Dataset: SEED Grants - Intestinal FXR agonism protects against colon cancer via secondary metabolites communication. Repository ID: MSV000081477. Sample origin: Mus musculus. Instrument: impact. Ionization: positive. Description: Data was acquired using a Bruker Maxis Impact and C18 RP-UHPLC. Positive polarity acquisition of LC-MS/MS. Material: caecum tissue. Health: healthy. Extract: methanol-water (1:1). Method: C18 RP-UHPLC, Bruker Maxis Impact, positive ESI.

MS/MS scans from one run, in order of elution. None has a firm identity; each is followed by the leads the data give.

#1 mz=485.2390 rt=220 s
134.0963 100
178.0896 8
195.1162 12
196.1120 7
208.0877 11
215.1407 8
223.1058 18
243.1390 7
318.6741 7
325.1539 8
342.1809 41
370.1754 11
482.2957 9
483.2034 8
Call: Small ions: 134.0963 C9H12N+.

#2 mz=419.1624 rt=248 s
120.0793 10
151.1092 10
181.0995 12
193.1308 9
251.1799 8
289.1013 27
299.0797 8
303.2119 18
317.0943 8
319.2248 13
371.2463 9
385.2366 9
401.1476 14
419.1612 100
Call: No confident match or formula.

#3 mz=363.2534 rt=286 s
121.1014 25 C9H13+
133.1018 15 C10H13+
145.1012 40 C11H13+
159.1148 28
185.1320 17 C14H17+
203.1771 18
239.1795 22
245.1506 14
249.1863 18
253.1949 100 C19H25+
254.2013 34
309.2205 13 C22H29O+ (loss of 3 H2O)
327.2289 53
328.2281 13
Call: Ion C22H35O4+, likely [M+H]+ of C22H34O4; structure open. A better scan would help confirm this.

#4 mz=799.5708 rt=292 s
231.1348 6
323.2346 8
335.2361 6 C24H31O+
337.2526 9 C24H33O+
341.2478 100 C23H33O2+
353.2471 9 C24H33O2+
355.2633 64 C24H35O2+
356.2649 19
359.2567 32 C23H35O3+
371.2555 9
373.2709 48
374.2761 11
389.2629 6
393.2246 7
Call: Tentative composition C48H79O9+. This ion alone may not settle the call.

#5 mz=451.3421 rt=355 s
121.1001 15 C9H13+
135.1160 19 C10H15+
147.1183 15
149.1316 18 C11H17+
159.1159 16 C12H15+
161.1320 46 C12H17+
175.1476 28 C13H19+
189.1648 23
201.1622 17
257.2282 16
305.2088 16
333.2379 22
415.3194 100 C27H43O3+ (loss of 2 H2O)
416.3271 28 C27H44O3+•
Call: Tentative composition C27H47O5+. This ion alone may not settle the call.

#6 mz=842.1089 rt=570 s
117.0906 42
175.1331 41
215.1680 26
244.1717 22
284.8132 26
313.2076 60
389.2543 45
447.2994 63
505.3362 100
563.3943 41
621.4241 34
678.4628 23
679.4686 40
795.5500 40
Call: Small ions: 117.0906 C6H13O2+.
